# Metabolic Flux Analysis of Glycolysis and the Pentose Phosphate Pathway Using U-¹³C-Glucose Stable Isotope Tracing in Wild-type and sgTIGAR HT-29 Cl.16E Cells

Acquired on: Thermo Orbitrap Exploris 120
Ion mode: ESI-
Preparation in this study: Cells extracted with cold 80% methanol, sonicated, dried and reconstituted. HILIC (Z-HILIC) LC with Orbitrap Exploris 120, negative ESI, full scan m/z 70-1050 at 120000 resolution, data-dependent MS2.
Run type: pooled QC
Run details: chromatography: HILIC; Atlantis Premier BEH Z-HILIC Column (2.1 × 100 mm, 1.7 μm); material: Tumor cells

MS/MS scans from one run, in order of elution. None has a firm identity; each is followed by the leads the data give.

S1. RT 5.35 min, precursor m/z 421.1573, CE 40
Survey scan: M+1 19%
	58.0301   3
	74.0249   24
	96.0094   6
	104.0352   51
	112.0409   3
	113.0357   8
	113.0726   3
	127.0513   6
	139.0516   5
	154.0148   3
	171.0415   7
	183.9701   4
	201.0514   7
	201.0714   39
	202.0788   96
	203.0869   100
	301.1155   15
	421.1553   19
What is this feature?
Small ions: 171.0415 C6H7N2O4-, 127.0513 C5H7N2O2-, 113.0357 C4H5N2O2-, 104.0352 C3H6NO3-, 74.0249 C2H4NO2-. Tentative formulas, best first: C21H23F2N2O5- (score 0.08, explains 94%). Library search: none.

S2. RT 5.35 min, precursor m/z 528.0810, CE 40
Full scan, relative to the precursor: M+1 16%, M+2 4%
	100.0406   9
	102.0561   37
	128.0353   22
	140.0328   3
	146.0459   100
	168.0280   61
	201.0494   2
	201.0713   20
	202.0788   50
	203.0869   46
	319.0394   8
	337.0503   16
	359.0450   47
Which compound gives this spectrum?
Small ions: 146.0459 C5H8NO4-, 128.0353 C5H6NO3-, 102.0561 C4H8NO2-, 100.0406 C4H6NO2-. No confident formula. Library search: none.

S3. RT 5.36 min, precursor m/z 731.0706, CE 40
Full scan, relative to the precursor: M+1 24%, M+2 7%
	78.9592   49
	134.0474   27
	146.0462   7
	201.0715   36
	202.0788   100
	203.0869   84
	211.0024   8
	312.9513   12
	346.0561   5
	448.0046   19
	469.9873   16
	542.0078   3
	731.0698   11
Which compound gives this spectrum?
Small ions: 146.0462 C5H8NO4-, 134.0474 C5H4N5-. No confident formula. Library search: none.

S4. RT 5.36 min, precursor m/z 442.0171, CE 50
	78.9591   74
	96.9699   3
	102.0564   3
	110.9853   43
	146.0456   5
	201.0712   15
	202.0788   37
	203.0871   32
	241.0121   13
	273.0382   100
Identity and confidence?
No confident formula. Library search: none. The spectrum may be mixed.

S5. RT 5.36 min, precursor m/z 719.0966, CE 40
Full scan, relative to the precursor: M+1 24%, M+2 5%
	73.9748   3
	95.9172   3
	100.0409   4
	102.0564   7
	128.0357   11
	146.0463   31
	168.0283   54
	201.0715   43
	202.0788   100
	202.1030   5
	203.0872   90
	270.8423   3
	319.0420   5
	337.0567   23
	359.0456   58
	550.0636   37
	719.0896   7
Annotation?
Possibly a dimer of the ion at 359.0456. Small ions: 146.0463 C5H8NO4-, 128.0357 C5H6NO3-, 102.0564 C4H8NO2-. No confident formula. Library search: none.

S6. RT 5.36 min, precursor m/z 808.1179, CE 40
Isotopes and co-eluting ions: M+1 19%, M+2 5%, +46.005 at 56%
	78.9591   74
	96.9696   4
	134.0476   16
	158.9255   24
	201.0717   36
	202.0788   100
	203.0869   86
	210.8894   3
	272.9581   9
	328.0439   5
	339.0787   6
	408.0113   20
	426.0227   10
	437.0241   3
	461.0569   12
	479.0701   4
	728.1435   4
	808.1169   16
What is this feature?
Fragments: 134.0476 C5H4N5-, 78.9591 O3P-. [M-H]- of C23H38N7O17P3S; best candidate, uncertain: Acetyl-CoA, CC(=O)SCCNC(=O)CCNC(=O)C(O)C(C)(C)COP(=O)(O)OP(=O)(O)OCC1OC(n2cnc3c(N)ncnc32)C(O)C1OP(=O)(O)O.
Ranked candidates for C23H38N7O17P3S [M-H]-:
  Acetyl-CoA, CC(=O)SCCNC(=O)CCNC(=O)C(O)C(C)(C)COP(=O)(O)OP(=O)(O)OCC1OC(n2cnc3c(N)ncnc32)C(O)C1OP(=O)(O)O: 0.57
  CC(=O)SCCNC(=O)CCNC(=O)C(O)C(C)(C)COP(=O)(O)OP(=O)(O)OCC1OC(n2cnc3c(N)ncnc32)C(OP(=O)(O)O)C1O: 0.06
  not listed: 0.37

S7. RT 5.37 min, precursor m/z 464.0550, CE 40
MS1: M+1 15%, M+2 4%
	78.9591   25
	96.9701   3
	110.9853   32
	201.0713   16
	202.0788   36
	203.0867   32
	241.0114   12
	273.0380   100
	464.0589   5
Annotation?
Tentative formulas, best first: C13H24NO11P2S- (score 0.21, explains 97%). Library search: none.

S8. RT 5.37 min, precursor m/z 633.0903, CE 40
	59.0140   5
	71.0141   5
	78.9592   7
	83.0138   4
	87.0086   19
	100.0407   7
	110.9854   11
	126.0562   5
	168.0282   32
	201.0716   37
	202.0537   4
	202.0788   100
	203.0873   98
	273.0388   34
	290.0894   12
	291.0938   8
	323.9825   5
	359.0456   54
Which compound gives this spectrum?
Small ions: 100.0407 C4H6NO2-, 87.0086 C3H3O3-, 71.0141 C3H3O2-. No confident formula. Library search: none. The spectrum may be mixed.

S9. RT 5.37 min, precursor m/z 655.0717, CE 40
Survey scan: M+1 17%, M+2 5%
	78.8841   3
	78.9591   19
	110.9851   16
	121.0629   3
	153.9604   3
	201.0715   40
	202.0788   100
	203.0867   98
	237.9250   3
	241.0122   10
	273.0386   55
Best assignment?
Tentative formulas, best first: C26H24O18P- (score 0.27, explains 87%). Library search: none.

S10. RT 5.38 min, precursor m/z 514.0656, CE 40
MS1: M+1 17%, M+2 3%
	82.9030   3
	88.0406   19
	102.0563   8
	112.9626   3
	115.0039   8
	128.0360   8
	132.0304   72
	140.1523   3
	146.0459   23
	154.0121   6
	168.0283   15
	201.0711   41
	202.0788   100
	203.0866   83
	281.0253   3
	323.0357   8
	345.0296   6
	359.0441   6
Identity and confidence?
Small ions: 146.0459 C5H8NO4-, 115.0039 C4H3O4-, 102.0563 C4H8NO2-, 88.0406 C3H6NO2-. No confident formula. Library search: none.

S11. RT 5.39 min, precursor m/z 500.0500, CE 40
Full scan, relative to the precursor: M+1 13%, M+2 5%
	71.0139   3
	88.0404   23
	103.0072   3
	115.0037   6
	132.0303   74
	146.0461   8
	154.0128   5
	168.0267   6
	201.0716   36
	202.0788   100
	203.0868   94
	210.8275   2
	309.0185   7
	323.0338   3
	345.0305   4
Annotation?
Small ions: 146.0461 C5H8NO4-, 115.0037 C4H3O4-, 88.0404 C3H6NO2-. No confident formula. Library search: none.

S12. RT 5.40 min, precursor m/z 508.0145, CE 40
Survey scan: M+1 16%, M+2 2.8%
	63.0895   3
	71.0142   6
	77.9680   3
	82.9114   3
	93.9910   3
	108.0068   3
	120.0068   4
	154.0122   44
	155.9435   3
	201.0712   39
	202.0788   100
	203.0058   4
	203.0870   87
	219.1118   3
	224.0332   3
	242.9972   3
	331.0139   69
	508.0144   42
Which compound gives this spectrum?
Small ions: 71.0142 C3H3O2-. Tentative formulas, best first: C18H19ClNO10S2- (score 0.13, explains 92%). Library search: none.

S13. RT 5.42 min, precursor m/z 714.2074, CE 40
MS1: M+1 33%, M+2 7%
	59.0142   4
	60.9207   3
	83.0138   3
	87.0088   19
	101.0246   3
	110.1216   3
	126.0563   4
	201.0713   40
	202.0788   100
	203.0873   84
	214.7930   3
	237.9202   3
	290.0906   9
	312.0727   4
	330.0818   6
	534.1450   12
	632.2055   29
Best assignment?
Losses from the precursor: C6H12O6 to 534.1450. Small ions: 87.0088 C3H3O3-. No confident formula. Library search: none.

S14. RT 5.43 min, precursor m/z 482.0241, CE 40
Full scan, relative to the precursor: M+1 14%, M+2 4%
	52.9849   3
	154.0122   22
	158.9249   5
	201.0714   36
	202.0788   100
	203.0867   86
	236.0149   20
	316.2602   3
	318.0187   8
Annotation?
Likely copper adduct ion: CuC15H19N2O12-.

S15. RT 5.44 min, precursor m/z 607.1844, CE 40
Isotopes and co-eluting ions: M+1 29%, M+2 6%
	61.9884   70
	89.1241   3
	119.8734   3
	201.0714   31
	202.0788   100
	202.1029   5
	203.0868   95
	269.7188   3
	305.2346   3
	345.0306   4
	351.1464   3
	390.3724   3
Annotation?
No confident formula. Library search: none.

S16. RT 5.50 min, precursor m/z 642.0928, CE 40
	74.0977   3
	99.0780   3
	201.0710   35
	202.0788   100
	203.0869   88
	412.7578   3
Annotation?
Tentative formulas, best first: C18H29NO22P- (score 0.35, explains 88%). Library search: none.

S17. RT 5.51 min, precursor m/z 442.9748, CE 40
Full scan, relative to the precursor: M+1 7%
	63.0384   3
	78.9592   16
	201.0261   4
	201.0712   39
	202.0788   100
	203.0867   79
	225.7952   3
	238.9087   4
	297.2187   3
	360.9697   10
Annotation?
Tentative formulas, best first: C16H11O11S2- (score 0.32, explains 68%). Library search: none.

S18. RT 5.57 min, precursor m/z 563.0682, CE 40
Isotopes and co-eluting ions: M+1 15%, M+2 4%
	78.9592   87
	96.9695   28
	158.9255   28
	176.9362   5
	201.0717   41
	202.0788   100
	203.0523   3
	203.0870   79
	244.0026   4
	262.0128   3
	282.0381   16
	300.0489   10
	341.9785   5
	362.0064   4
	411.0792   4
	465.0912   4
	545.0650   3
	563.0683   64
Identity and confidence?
Main product ions: 300.0489 C8H15NO9P-, 282.0381 C8H13NO8P-, 96.9695 H2O4P-, 78.9592 O3P-. Likely formula C16H26N2O16P2 ([M-H]-, ion C16H25N2O16P2-).

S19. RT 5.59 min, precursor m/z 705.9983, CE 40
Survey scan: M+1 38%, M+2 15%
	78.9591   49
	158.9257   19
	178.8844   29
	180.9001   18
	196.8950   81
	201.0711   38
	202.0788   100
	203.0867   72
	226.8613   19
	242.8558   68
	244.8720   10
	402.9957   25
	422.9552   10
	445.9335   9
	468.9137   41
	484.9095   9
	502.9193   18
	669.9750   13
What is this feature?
Losses from the precursor: C8H13NO5 to 502.9193. No confident formula. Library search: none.

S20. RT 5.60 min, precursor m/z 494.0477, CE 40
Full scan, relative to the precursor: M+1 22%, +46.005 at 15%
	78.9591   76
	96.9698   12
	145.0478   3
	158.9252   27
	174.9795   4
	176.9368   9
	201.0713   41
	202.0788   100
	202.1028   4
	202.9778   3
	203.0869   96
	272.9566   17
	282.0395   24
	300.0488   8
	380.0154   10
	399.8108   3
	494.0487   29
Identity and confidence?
Likely copper adduct ion: CuC16H24O12Na-.

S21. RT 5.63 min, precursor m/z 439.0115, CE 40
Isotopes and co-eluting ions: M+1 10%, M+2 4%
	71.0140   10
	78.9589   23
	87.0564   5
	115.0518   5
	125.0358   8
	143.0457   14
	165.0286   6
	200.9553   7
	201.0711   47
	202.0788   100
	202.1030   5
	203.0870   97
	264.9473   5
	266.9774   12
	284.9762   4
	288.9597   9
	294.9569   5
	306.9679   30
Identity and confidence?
Small ions: 125.0358 C5H5N2O2-, 87.0564 C3H7N2O-, 71.0140 C3H3O2-. No confident formula. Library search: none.

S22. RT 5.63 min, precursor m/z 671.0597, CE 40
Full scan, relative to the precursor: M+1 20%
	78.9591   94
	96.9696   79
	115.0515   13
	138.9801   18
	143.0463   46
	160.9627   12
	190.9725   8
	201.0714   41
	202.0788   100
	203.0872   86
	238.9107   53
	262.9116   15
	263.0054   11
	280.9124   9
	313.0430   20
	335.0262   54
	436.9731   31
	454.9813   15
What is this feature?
Possibly a dimer of the ion at 335.0262. Small ions: 143.0463 C5H7N2O3-, 115.0515 C4H7N2O2-. No confident formula. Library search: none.

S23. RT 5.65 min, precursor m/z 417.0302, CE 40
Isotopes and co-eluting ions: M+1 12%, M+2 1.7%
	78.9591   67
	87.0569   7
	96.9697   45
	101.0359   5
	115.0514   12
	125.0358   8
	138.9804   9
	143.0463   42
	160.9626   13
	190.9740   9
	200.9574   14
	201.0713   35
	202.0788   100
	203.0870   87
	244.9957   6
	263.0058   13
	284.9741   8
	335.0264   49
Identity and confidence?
Small ions: 143.0463 C5H7N2O3-, 125.0358 C5H5N2O2-, 115.0514 C4H7N2O2-, 101.0359 C3H5N2O2-, 87.0569 C3H7N2O-. No confident formula. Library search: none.

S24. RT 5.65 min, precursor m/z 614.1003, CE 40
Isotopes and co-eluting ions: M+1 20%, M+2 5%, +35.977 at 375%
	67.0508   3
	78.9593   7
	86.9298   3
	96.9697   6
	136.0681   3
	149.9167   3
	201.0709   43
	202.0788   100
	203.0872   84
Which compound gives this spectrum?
Tentative formulas, best first: C35H21NO8P- (score 0.34, explains 81%). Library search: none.

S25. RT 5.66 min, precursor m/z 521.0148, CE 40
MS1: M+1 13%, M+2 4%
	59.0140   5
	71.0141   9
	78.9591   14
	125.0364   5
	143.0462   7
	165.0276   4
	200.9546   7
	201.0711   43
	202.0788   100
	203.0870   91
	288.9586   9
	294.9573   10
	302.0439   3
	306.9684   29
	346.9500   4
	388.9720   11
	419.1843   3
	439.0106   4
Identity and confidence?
Losses from the precursor: C5H8O4 to 388.9720. Small ions: 143.0462 C5H7N2O3-, 71.0141 C3H3O2-. Tentative formulas, best first: C12H19N4O13P2S- (score 0.13, explains 95%). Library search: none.
